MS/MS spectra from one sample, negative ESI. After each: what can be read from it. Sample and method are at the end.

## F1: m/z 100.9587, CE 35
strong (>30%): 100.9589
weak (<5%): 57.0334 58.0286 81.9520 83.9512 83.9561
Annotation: Reads as inorganic or metal-containing ion. (p = 0.80). RT 890 s.

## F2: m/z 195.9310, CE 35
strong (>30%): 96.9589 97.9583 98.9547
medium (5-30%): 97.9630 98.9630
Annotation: Reads as inorganic or metal-containing ion. (p = 0.80) The spectrum may be mixed. RT 891 s.

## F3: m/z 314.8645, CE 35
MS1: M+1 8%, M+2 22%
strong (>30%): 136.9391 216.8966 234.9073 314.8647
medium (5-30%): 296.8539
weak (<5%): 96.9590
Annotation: Reads as inorganic or metal-containing ion. (p = 0.80). RT 892 s.

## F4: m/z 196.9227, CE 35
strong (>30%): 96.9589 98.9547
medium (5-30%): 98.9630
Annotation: Reads as inorganic or metal-containing ion. (p = 0.80). RT 892 s.

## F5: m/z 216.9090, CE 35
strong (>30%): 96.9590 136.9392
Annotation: Reads as inorganic or metal-containing ion. A better scan would help confirm this. (p = 0.78). RT 895 s.

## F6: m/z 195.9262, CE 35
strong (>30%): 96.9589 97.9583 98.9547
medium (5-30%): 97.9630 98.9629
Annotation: Reads as inorganic or metal-containing ion. (p = 0.80). RT 895 s.

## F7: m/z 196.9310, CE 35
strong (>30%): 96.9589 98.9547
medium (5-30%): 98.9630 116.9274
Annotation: Reads as inorganic or metal-containing ion. (p = 0.80) The spectrum may be mixed. RT 896 s.

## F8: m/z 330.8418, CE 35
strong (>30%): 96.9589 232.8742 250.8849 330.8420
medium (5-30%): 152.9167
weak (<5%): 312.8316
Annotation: Reads as inorganic or metal-containing ion. (p = 0.80). RT 896 s.

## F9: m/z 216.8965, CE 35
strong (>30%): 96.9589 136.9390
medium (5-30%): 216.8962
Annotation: Reads as inorganic or metal-containing ion. (p = 0.80) The spectrum may be mixed. RT 898 s.

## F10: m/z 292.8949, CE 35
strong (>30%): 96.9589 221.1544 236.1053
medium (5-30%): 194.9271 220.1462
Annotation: Reads as inorganic or metal-containing ion. (p = 0.80). RT 901 s.

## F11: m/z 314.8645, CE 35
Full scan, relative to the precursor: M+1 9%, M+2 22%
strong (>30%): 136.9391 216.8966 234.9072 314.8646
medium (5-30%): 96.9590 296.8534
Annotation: Reads as inorganic or metal-containing ion. (p = 0.80). RT 903 s.

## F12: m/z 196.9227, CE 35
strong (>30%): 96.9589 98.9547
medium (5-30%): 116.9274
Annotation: Reads as inorganic or metal-containing ion. (p = 0.80). RT 903 s.

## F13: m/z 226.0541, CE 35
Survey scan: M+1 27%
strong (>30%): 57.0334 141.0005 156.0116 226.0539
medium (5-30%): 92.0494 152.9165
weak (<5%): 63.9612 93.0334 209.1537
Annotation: Tentative composition C10H12NO3S-. This spectrum alone may not be enough to confirm it. RT 904 s.

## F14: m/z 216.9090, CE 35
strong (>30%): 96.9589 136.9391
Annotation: Reads as inorganic or metal-containing ion. A better scan would help confirm this. (p = 0.78). RT 906 s.

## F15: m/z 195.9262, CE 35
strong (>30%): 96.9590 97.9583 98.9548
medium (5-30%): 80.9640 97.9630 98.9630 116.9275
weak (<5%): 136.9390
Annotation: Reads as inorganic or metal-containing ion. (p = 0.80). RT 907 s.

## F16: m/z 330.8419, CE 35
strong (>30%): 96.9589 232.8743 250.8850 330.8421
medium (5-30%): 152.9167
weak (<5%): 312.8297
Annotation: Reads as inorganic or metal-containing ion. (p = 0.80). RT 908 s.

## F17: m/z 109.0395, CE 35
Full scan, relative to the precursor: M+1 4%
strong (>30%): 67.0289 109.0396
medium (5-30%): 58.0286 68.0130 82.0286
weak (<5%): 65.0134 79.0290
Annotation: Precursor loses HCN to 82.0286, C2H2O to 67.0289. RT 911 s.

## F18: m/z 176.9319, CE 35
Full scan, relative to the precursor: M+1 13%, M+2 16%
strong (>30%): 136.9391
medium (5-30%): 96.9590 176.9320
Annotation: Reads as inorganic or metal-containing ion. (p = 0.80). RT 912 s.

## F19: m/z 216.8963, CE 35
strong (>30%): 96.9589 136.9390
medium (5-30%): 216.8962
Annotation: Reads as inorganic or metal-containing ion. (p = 0.80) The spectrum may be mixed. RT 913 s.

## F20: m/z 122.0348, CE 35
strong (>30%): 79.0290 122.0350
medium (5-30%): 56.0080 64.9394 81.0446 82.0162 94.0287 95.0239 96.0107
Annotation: Precursor loses HCN to 95.0239, HNCO to 79.0290. RT 915 s.

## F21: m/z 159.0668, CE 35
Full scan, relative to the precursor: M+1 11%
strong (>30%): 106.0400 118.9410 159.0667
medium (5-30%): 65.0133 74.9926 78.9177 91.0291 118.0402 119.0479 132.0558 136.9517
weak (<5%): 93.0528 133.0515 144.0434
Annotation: Tentative composition C8H7N4-. This spectrum alone may not be enough to confirm it. Much of the strong signal is not assigned to this ion. RT 916 s.

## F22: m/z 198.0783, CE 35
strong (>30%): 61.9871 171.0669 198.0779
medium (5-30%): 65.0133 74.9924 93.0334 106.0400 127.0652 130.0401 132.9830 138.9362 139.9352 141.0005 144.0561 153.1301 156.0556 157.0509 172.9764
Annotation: Tentative composition C10H8N5-. A better scan would help confirm this. RT 918 s.

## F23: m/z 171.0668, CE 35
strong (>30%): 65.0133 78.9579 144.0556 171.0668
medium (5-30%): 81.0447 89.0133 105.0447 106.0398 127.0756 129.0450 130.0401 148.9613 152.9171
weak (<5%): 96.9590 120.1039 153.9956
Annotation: Tentative composition C9H7N4-. This spectrum alone may not be enough to confirm it. RT 921 s.

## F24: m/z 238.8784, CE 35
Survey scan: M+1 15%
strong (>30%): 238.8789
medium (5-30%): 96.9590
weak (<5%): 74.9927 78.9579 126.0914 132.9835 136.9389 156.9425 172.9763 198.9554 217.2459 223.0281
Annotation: Reads as inorganic or metal-containing ion. (p = 0.80). RT 922 s.

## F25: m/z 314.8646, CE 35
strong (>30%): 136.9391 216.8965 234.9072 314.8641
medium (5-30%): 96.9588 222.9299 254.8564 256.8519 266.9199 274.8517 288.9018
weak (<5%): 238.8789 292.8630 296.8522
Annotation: Reads as inorganic or metal-containing ion. (p = 0.80). RT 923 s.

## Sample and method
Instrument: Q Exactive
Preparation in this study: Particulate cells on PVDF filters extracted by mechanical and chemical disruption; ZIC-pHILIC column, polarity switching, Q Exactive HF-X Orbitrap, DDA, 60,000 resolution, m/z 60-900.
Sample: method: HILIC negative mode DDA; run type: pooled QC; chromatography: HILIC; SeQuant ZIC- pHILIC (150 x 2.1mm,5um); material: Marine particulate matter
Project: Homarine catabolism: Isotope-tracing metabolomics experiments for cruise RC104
